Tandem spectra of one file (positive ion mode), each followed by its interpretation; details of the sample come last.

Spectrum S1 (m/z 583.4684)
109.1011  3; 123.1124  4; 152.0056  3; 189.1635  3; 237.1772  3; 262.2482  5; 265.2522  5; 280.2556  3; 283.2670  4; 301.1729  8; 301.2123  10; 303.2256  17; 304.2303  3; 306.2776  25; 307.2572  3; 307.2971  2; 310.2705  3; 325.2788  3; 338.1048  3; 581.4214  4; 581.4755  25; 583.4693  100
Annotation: Best ion formula, uncertain: C38H63O4+. A better scan would help confirm this. RT 12.0 min.

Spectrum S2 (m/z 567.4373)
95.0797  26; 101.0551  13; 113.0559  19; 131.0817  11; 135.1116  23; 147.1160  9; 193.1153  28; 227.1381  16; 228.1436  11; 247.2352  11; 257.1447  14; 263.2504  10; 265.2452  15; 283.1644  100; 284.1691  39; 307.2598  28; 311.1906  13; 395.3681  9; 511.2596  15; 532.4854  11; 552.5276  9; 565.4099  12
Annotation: Best ion formula, uncertain: C37H59O4+. A better scan would help confirm this. Some main peaks are unassigned, so the spectrum may be mixed. RT 11.7 min.

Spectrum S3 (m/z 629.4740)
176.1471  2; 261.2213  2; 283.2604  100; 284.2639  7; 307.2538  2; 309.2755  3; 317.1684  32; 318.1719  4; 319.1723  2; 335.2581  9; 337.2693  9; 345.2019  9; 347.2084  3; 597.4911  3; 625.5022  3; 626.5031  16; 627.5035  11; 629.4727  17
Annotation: Best ion formula, uncertain: C39H65O6+. A better scan would help confirm this. RT 11.6 min.

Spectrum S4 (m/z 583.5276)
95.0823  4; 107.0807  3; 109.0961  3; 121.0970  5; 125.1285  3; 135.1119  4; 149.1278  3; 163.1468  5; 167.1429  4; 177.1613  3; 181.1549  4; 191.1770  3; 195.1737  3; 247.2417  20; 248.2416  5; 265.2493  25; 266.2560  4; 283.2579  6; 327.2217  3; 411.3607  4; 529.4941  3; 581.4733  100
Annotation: The ion is C36H71O5+. Some main peaks are unassigned, so the spectrum may be mixed. RT 11.6 min.

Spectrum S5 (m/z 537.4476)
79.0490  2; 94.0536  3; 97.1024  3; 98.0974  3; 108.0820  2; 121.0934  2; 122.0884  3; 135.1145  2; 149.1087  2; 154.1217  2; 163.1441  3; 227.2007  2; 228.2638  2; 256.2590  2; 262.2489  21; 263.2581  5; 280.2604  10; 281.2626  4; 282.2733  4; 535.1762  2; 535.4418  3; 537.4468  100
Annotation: The ion is C31H62NaO5+. Another ion of the same compound would help confirm this. RT 11.6 min.

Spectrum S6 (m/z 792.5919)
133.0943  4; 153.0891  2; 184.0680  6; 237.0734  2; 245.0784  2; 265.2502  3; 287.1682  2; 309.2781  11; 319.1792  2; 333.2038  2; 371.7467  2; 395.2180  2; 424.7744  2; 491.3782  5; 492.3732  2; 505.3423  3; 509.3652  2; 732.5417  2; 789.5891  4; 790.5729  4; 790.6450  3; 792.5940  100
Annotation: The ion is C44H83NNaO9+. Another ion of the same compound would help confirm this. RT 11.8 min.

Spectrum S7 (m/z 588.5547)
283.2615  100 "C18H35O2+"; 284.2640  16; 306.2761  19; 307.2804  3
Annotation: Likely formula C35H70O5 ([M+NH4]+, ion C35H74NO5+). A better scan would help confirm this. (p = 0.83). RT 12.0 min.
Candidates for C35H70O5 [M+NH4]+, with the chance of each: 2-[2-(2-tridecoxyethoxy)ethoxy]ethyl hexadecanoate, CCCCCCCCCCCCCCCC(=O)OCCOCCOCCOCCCCCCCCCCCCC (0.42); something else (0.58)

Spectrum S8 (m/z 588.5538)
121.0990  2; 151.1544  2; 154.1317  2; 261.1401  3; 267.2627  3; 275.1612  4; 283.2612  100 "C18H35O2+"; 284.2629  13; 285.2761  2; 303.1855  9; 304.1970  4; 305.2470  9 "C20H33O2+"; 306.2444  3; 307.2662  3; 585.4401  2; 585.4979  2; 586.4453  2
Annotation: Likely formula C35H70O5 ([M+NH4]+, ion C35H74NO5+). (p = 0.84). RT 11.6 min.
Candidates for C35H70O5 [M+NH4]+, with the chance of each: 2-[2-(2-tridecoxyethoxy)ethoxy]ethyl hexadecanoate, CCCCCCCCCCCCCCCC(=O)OCCOCCOCCOCCCCCCCCCCCCC (0.52); something else (0.48)

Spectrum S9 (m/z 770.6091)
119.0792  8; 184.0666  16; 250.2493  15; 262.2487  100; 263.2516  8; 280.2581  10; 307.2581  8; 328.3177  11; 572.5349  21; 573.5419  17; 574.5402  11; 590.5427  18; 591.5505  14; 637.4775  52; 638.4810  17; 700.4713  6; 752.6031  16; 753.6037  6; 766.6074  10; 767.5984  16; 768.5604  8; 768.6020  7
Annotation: Best ion formula, uncertain: C44H84NO9+. Some main peaks are unassigned, so the spectrum may be mixed. RT 11.8 min.

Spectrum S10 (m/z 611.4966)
93.0640  4; 99.0416  5 "C3H8NaO2+"; 123.1114  4; 125.1281  7; 187.1057  5; 203.1743  9; 236.1680  5; 248.2729  5; 304.2572  4; 307.2625  7 "C20H35O2+"; 309.2768  100; 310.2885  7; 311.2915  5; 327.2260  14; 329.2078  20 "C19H30NaO3+"; 331.2494  7; 332.2691  5; 339.3279  4; 412.3640  7; 608.5253  6; 609.4860  10; 611.5005  22 "C38H68NaO4+ precursor"
Annotation: Likely formula C38H68O4 ([M+Na]+, ion C38H68NaO4+). A better scan would help confirm this. (p = 0.71). RT 11.8 min.
Candidates for C38H68O4 [M+Na]+, with the chance of each: CCC=CCC=CCC=CCCCCCCCC(=O)OC(CCCCCC)CCCCCCCCCCCCC(=O)O (0.04); CCC=CCC=CCC=CCCCCCCCC(=O)OC(CCCCCCCC)CCCCCCCCCCC(=O)O (0.04); 5-[(9Z,12Z,15Z)-octadeca-9,12,15-trienoyl]oxyicosanoic acid, CCC=CCC=CCC=CCCCCCCCC(=O)OC(CCCCCCCCCCCCCCC)CCCC(=O)O (0.04); CCC=CCC=CCC=CCCCCCCCC(=O)OC(CCCCCCCCCC)CCCCCCCCC(=O)O (0.03); CCC=CCC=CCC=CCCCCCCCC(=O)OC(CCCCCCC)CCCCCCCCCCCC(=O)O (0.03); something else (0.82)

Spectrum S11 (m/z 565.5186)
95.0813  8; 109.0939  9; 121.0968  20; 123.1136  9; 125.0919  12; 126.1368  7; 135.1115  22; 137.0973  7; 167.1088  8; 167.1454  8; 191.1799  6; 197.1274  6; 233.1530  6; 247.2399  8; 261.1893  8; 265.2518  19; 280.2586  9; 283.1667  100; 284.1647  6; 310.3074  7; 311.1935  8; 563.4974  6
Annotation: Best ion formula, uncertain: C36H69O4+. RT 11.7 min.

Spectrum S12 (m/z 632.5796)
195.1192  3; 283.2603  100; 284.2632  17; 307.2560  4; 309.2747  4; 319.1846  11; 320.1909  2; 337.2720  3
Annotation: The ion is C37H78NO6+. Some main peaks are unassigned, so the spectrum may be mixed. RT 11.9 min.

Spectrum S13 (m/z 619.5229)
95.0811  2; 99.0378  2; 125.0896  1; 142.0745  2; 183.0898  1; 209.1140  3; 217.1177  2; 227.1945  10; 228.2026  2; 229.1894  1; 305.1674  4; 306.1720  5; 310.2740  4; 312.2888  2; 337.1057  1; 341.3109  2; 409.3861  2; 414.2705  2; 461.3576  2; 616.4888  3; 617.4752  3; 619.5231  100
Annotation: Best ion formula, uncertain: C37H72NaO5+. Another ion of the same compound would help confirm this. RT 11.8 min.

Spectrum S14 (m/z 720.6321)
109.0976  9; 177.1103  6; 183.2070  6; 184.0719  12 "C9H12O4+•"; 221.1353  7; 227.1934  11; 280.1724  6; 283.2609  100 "C18H35O2+"; 284.2643  21; 285.2651  6; 301.2100  7; 307.2590  33; 309.2734  45; 310.2880  14; 325.2729  16 "C20H37O3+"; 327.2782  5; 341.2251  6; 583.4739  6; 585.4484  6; 717.5544  9; 718.5461  5; 718.8134  5
Annotation: Tentatively CCCCCCCCCCCCCCCC(=O)OCCOCCOCCOCCOCCOCCOCCCCCCCCCCCCC or a related isomer (C41H82O8, [M+NH4]+). A better scan would help confirm this. (p = 0.58). RT 11.6 min.
Candidates for C41H82O8 [M+NH4]+, with the chance of each: CCCCCCCCCCCCCCCC(=O)OCCOCCOCCOCCOCCOCCOCCCCCCCCCCCCC (0.58); something else (0.42)

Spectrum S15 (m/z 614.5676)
89.0586  7; 95.0848  6 "C7H11+"; 96.0849  11; 109.0999  9 "C8H13+"; 121.0986  7; 149.1310  8; 203.1779  6 "C15H23+"; 303.1984  7; 305.1633  8; 309.2781  100 "C20H37O2+"; 310.2796  20; 311.2827  11; 329.2044  8; 333.2098  7; 335.2522  12; 337.2665  8; 517.3929  7; 523.4526  7; 541.4645  7; 597.4939  13; 611.4686  12; 612.5059  8
Annotation: Best ion formula, uncertain: C37H76NO5+. A better scan would help confirm this. (p = 0.82). RT 11.7 min.

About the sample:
Organism: Homo sapiens
Instrument: maXis
Study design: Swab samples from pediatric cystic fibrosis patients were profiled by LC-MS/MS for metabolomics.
Method: maXis LC-MS/MS
Clinical group: pediatric cystic fibrosis
Title: Pediatric CF samples
MassIVE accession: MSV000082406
